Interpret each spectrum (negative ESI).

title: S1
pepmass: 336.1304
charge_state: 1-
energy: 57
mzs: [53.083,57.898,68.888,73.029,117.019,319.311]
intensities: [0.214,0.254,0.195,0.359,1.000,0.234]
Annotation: Tentative formulas, best first: C13H22NO9- 0.31. RT 1.0 min.

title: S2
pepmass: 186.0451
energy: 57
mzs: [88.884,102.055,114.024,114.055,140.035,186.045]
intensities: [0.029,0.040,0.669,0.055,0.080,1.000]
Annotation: No annotation. RT 1.0 min.

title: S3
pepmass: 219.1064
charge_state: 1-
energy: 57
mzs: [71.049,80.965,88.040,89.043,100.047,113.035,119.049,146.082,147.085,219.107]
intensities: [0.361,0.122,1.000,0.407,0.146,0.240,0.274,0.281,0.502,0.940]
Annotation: Best ion formula, uncertain: C9H16NO5-. The selected precursor is its M+1 isotope peak. RT 1.0 min.

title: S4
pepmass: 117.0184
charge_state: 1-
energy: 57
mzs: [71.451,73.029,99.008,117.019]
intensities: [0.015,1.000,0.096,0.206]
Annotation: [M-H]- of C4H6O4, probably Succinic acid, O=C(O)CCC(=O)O. RT 1.0 min.
Peaks: 73.029 = C3H5O2- (CO2 lost); 99.008 = C4H3O3- (H2O lost); 117.019 = C4H5O4- (precursor)
Candidates for C4H6O4 [M-H]-, with the chance of each: 0.72 Succinic acid, O=C(O)CCC(=O)O; 0.28 not listed

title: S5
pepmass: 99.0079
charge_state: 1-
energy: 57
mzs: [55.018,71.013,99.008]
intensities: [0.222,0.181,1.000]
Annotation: C4H3O3-; most likely C4H4O3 as [M-H]-. No structure assigned. A better scan would help confirm this. RT 1.0 min.
Peaks: 55.018 = C3H3O- (CO2 lost); 71.013 = C3H3O2- (CO lost); 99.008 = C4H3O3- (precursor)
Candidates for C4H4O3 [M-H]-, with the chance of each: 0.34 Succinic anhydride, O=C1CCC(=O)O1; 0.12 2-hydroxybuta-2,3-dienoic acid, C=C=C(O)C(=O)O; 0.05 4-oxobut-3-enoic acid, O=C=CCC(=O)O; 0.49 not listed

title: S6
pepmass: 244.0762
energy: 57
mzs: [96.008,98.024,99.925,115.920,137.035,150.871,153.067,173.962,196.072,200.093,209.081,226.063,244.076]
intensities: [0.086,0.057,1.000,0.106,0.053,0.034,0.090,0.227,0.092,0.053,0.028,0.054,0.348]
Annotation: C9H14N3O3S-; most likely C9H15N3O3S as [M-H]-. No structure assigned. Some main peaks are unassigned, so the spectrum may be mixed. RT 1.1 min.

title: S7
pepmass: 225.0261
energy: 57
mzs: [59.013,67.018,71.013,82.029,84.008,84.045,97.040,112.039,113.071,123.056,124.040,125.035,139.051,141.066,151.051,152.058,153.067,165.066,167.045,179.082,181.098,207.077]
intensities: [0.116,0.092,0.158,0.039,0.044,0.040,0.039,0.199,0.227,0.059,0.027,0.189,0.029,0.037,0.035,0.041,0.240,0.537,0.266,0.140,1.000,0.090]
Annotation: Not annotated. The spectrum may be mixed. RT 1.1 min.

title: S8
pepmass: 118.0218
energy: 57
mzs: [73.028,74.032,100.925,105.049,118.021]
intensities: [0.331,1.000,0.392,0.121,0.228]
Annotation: Ion formula C4H5O4-; adduct and structure open. The selected precursor is its M+1 isotope peak. RT 1.2 min.

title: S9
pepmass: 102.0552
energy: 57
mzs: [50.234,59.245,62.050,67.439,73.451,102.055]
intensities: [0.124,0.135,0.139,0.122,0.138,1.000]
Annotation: Best ion formula, uncertain: C4H8NO2-. May be an in-source fragment. RT 1.3 min.

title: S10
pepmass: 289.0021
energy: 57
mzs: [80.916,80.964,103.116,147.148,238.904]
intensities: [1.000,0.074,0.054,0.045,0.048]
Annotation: Reads as inorganic or metal-containing ion. RT 1.3 min.

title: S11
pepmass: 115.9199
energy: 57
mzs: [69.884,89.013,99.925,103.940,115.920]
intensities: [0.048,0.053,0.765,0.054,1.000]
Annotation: Reads as inorganic or metal-containing ion. RT 1.3 min.

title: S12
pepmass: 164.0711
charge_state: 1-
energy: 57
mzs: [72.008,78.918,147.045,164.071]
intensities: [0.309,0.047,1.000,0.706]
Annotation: C9H10NO2-; most likely C9H11NO2 as [M-H]-. No structure assigned. RT 1.3 min.
Peaks: 72.008 = C2H2NO2- (C7H8 lost); 147.045 = C9H7O2- (NH3 lost); 164.071 = C9H10NO2- (precursor)
Candidates for C9H11NO2 [M-H]-, with the chance of each: 0.30 Phenylalanine, NC(Cc1ccccc1)C(=O)O; 0.70 not listed

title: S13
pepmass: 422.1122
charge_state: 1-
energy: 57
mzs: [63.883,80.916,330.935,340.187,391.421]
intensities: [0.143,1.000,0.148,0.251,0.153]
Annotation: Best ion formula, uncertain: C17H23BrN7O-. The selected precursor is its M+2 isotope peak. RT 1.4 min.

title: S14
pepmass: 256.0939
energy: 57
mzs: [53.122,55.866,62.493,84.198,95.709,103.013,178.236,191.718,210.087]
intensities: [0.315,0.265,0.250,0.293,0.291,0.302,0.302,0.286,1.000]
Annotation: Ion formula C10H14N3O5-; adduct and structure open. This ion alone may not settle the call. Some main peaks are unassigned, so the spectrum may be mixed. RT 1.4 min.

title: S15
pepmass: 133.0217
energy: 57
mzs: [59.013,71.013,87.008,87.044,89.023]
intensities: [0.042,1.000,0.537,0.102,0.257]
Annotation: Unassigned. The spectrum may be mixed. RT 1.4 min.

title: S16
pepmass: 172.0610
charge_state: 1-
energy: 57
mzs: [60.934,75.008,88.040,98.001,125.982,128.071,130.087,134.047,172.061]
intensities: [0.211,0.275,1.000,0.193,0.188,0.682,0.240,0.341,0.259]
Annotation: C7H10NO4-; most likely C7H11NO4 as [M-H]-. No structure assigned. RT 1.6 min.
Peaks: 75.008 = C2H3O3- (C5H7NO lost); 88.040 = C3H6NO2- (C4H4O2 lost); 128.071 = C6H10NO2- (CO2 lost); 172.061 = C7H10NO4- (precursor)
Candidates for C7H11NO4 [M-H]-, with the chance of each: 0.18 2-(2-oxobutanoylamino)propanoic acid, CCC(=O)C(=O)NC(C)C(=O)O; 0.82 not listed

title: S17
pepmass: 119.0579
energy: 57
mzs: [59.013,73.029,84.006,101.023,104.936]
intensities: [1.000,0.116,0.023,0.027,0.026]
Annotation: Unknown. The spectrum may be mixed. RT 1.6 min.

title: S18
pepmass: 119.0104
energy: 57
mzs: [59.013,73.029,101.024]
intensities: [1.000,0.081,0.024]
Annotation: Best ion formula, uncertain: C2H3N2O4-. A better scan would help confirm this. The spectrum may be mixed. RT 1.6 min.

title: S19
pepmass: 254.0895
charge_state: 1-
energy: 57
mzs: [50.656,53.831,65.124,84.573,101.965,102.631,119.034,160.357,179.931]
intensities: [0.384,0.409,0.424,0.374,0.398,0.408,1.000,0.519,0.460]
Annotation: Best ion formula, uncertain: C9H12N5O4-. Some main peaks are unassigned, so the spectrum may be mixed. RT 1.6 min.

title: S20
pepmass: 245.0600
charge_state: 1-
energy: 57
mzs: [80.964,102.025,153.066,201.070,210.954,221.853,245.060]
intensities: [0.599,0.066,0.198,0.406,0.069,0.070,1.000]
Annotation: Losses from the precursor: CO2 to 201.070. Tentative formulas, best first: C9H13N2O4S- 0.86. The first would be C9H14N2O4S as [M-H]-. Under C9H13N2O4S-: fragment formulas: 201.070 C8H13N2O2S-, 153.066 C7H9N2O2-, 80.964 HO3S-. RT 1.6 min.

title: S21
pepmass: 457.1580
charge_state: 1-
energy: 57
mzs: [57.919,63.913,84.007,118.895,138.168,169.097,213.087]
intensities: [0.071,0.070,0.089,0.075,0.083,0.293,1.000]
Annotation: Tentative formulas, best first: C18H25N4O10- 0.13. RT 1.7 min.

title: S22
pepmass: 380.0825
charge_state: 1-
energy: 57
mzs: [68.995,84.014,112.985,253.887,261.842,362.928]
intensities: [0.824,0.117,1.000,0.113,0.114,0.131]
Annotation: [M+CF3COO]- of C10H13N5O4, probably Adenosine, Nc1ncnc2c1ncn2C1OC(CO)C(O)C1O. This ion alone may not settle the call. RT 1.7 min.
Peaks: 68.995 = CF3-; 112.985 = C2F3O2-

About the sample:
MS platform: Thermo Q Exactive HF hybrid Orbitrap
Preparation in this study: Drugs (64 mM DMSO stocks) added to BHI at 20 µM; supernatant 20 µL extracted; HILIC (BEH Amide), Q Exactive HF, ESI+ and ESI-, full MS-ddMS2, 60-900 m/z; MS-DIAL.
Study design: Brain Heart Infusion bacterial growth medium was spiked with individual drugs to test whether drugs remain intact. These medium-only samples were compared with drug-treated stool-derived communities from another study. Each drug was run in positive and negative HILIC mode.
Run type: medium control
Material: bacterial growth medium
Medium: Brain Heart Infusion
Dose: 20 µM
Data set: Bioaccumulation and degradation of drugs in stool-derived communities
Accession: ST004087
